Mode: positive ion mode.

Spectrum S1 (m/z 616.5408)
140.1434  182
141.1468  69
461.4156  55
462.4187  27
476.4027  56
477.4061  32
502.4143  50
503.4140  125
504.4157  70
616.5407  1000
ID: Reads as inorganic or metal-containing ion. This scan alone may not settle the call. Estimated probability 0.78. Elutes at 19.7 min.

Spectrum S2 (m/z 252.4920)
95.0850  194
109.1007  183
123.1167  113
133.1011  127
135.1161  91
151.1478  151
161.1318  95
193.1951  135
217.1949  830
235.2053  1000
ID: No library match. No formula scored well. Elutes at 19.8 min.

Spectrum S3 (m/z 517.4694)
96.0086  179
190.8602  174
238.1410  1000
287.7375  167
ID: Ion formula probably C31H62N2NaO2+. This ion alone may not settle the call. Elutes at 20.1 min.

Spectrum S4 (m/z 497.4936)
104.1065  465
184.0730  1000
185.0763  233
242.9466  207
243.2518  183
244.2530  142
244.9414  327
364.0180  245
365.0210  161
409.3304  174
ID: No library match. No formula scored well. Low-mass fragments fit 104.1065 C5H14NO+. Elutes at 20.2 min.

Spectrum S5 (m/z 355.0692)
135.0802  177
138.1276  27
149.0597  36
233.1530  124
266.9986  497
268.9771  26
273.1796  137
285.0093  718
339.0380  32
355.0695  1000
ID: Reads as siloxane background ion. Estimated probability 0.95. Elutes at 20.3 min.

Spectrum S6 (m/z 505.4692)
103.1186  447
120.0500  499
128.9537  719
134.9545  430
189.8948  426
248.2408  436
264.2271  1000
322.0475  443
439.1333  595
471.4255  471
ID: Ion formula probably C30H62N2NaO2+. This ion alone may not settle the call. Elutes at 20.4 min.

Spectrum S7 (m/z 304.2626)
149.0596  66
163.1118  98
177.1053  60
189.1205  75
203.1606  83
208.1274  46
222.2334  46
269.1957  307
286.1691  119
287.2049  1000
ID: Composition C20H34NO+; not identified further. This scan alone may not settle the call. Much of the strong signal is not assigned to this ion. Elutes at 20.6 min.

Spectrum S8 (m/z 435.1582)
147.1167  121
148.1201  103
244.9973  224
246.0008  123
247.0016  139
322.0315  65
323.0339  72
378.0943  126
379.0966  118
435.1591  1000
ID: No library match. No formula scored well. Precursor loses C4H8 to 379.0966. Low-mass fragments fit 147.1167 C11H15+. Elutes at 20.6 min.

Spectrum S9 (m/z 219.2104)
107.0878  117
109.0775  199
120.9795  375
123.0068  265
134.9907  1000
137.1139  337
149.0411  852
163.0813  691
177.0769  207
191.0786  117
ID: Composition C16H27+; not identified further. This scan alone may not settle the call. Much of the strong signal is not assigned to this ion. Elutes at 20.7 min.

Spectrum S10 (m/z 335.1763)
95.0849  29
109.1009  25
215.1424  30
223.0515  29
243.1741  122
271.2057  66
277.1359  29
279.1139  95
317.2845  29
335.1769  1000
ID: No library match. Tentative formulas, best first: C20H28ClO2+ 0.32. Precursor loses C4H8 to 279.1139. Low-mass fragments fit 109.1009 C8H13+, 95.0849 C7H11+. Elutes at 20.9 min.

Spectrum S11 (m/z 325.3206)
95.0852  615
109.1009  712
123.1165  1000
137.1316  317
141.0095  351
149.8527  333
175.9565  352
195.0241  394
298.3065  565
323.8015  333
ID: Composition C20H41N2O+; not identified further. This scan alone may not settle the call. Elutes at 21.1 min.

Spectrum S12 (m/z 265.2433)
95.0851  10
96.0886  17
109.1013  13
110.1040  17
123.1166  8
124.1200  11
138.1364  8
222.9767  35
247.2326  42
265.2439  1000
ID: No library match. No formula scored well. Precursor loses H2O to 247.2326. Elutes at 21.3 min.

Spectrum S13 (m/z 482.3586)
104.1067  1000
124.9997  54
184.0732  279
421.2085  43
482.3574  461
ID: Probably LPC O-16:0, C24H52NO6P, as [M+H]+. Estimated probability 0.83. Elutes at 21.3 min.
Assigned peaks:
- 104.1067 = C5H14NO+
- 124.9997 = C2H6O4P+
- 184.0732 = C5H15NO4P+
- 482.3574 = C24H53NO6P+ (precursor)

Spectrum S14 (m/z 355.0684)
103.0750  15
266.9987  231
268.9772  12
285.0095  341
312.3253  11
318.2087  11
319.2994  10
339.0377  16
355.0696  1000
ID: Reads as siloxane background ion. Estimated probability 0.95. Elutes at 21.6 min.

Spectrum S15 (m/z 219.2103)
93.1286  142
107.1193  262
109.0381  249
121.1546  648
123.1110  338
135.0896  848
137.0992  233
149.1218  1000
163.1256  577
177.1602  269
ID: Composition C16H27+; not identified further. This scan alone may not settle the call. Much of the strong signal is not assigned to this ion. Elutes at 21.8 min.

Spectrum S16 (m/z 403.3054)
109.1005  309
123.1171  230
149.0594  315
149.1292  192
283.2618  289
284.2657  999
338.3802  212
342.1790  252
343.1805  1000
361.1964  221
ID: Ion formula probably C22H43O6+. This scan alone may not settle the call. Elutes at 21.8 min.

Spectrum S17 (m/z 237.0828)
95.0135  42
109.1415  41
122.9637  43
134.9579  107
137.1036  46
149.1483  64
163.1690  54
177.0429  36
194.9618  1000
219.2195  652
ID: Reads as calcium adduct ion (CaC8H21O3S+). This scan alone may not settle the call. Estimated probability 0.91. Elutes at 22.0 min.

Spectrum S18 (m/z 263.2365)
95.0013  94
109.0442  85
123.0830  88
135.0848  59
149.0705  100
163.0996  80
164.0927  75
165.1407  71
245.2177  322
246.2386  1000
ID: Composition C18H31O+; not identified further. This scan alone may not settle the call. Much of the strong signal is not assigned to this ion. Elutes at 22.1 min.

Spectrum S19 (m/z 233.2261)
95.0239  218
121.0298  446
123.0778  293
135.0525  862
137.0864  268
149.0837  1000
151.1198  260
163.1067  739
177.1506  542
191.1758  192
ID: Composition C17H29+; not identified further. This scan alone may not settle the call. Much of the strong signal is not assigned to this ion. Elutes at 22.1 min.

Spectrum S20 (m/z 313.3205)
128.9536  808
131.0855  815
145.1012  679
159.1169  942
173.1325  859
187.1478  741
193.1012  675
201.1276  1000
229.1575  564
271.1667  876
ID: Ion formula probably C19H41N2O+. This scan alone may not settle the call. Elutes at 22.2 min.

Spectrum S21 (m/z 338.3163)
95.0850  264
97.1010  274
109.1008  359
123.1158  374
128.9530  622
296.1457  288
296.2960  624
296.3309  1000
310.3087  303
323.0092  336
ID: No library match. No formula scored well. Low-mass fragments fit 109.1008 C8H13+, 97.1010 C7H13+, 95.0850 C7H11+. Elutes at 22.3 min.

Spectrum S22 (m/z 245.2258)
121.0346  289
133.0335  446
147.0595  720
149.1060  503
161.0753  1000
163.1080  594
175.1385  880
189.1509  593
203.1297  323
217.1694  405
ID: Composition C18H29+; not identified further. May be an in-source fragment. Much of the strong signal is not assigned to this ion. Elutes at 22.4 min.

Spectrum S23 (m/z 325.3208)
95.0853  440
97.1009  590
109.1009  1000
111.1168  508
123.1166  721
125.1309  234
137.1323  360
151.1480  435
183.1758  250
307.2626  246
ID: Ion formula probably C20H41N2O+. This scan alone may not settle the call. Estimated probability 0.73. Elutes at 22.4 min.
Assigned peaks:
- 95.0853 = C7H11+
- 97.1009 = C7H13+
- 109.1009 = C8H13+
- 111.1168 = C8H15+
- 123.1166 = C9H15+
- 137.1323 = C10H17+
- 151.1480 = C11H19+

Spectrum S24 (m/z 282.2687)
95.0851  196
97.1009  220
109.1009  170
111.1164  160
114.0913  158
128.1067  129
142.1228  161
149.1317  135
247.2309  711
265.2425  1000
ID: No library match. No formula scored well. Precursor loses NH3 to 265.2425, H2O + NH3 to 247.2309. Elutes at 22.4 min.

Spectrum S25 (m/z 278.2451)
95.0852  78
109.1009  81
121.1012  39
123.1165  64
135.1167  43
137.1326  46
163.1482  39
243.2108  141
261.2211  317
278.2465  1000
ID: Ion formula probably C16H33NNaO+. This ion alone may not settle the call. Elutes at 23.3 min.

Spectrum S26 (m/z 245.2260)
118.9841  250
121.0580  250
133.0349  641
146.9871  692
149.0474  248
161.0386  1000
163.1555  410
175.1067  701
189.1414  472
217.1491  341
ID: Composition C18H29+; not identified further. This scan alone may not settle the call. Much of the strong signal is not assigned to this ion. Elutes at 23.5 min.

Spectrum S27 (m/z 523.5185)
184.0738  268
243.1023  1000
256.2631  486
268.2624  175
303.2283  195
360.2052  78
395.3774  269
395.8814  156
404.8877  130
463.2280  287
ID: Ion formula probably C33H67N2O2+. Elutes at 23.5 min.

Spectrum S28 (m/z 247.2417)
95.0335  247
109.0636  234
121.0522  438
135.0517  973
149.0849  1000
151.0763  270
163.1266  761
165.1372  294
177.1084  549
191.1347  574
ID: Composition C18H31+; not identified further. This scan alone may not settle the call. Much of the strong signal is not assigned to this ion. Elutes at 24.2 min.

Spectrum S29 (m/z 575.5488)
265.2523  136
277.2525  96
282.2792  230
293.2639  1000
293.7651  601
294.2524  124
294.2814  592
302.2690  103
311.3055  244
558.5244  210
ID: Ion formula probably C37H71N2O2+. This scan alone may not settle the call. Elutes at 24.5 min.

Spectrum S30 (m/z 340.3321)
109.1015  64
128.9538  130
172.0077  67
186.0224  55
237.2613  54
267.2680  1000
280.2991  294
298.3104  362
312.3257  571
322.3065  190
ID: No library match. Tentative formulas, best first: C20H42N3O+ 0.64. Top candidate: [M+H]+ of C20H41N3O. Assuming C20H42N3O+: fragments: 298.3104 C19H40NO+, 280.2991 C19H38N+, 267.2680 C18H35O+, 109.1015 C8H13+. Elutes at 24.5 min.

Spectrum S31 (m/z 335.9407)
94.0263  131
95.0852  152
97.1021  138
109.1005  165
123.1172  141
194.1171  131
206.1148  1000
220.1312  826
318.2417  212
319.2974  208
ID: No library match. No formula scored well. Low-mass fragments fit 123.1172 C9H15+, 109.1005 C8H13+, 95.0852 C7H11+. Elutes at 24.8 min.

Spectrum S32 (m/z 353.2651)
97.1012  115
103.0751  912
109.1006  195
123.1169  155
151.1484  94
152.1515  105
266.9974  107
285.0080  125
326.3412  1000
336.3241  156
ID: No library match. No formula scored well. Low-mass fragments fit 151.1484 C11H19+, 123.1169 C9H15+, 109.1006 C8H13+, 103.0751 C5H11O2+, 97.1012 C7H13+. Elutes at 25.2 min.

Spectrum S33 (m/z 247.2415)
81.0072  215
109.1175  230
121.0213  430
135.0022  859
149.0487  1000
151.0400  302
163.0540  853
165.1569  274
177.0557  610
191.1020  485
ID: Composition C18H31+; not identified further. This scan alone may not settle the call. Much of the strong signal is not assigned to this ion. Elutes at 25.2 min.

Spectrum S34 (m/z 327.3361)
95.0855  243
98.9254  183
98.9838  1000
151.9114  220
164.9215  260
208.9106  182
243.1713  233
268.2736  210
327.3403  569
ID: Composition C20H43N2O+; not identified further. This scan alone may not settle the call. Elutes at 25.2 min.

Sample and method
Species: Homo sapiens
MS platform: LTQ Orbitrap Velos
Preparation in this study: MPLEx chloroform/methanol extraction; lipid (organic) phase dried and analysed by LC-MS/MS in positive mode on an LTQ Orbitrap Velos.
Treatment: MERS-CoV delta4b mutant infection
Material: Calu-3 2B4 cells
Method: lipidomics, positive mode
Time: 18 hours
Dataset: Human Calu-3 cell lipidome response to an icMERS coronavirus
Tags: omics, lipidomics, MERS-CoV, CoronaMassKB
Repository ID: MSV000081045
